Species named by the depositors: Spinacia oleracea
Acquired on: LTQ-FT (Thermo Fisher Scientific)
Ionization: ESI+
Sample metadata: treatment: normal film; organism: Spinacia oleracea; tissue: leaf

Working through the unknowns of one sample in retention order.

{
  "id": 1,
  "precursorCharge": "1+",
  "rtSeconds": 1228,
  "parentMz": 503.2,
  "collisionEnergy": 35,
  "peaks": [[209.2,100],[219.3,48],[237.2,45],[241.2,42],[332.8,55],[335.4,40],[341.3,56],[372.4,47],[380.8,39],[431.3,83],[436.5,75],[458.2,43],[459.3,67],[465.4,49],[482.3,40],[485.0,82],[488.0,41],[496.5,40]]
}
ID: Tentative composition C24H39O11+. The call may need more than this one scan.

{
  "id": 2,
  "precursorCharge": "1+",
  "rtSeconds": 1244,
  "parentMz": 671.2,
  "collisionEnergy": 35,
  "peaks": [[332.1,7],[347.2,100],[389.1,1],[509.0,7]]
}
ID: Tentative composition C29H35O18+. The call may need more than this one scan. Estimated probability 0.54.

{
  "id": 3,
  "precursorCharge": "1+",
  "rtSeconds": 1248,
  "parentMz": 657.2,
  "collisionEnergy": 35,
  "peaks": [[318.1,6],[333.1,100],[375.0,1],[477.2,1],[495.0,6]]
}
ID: Tentative composition C28H33O18+. This scan alone may not settle the call. Estimated probability 0.77.
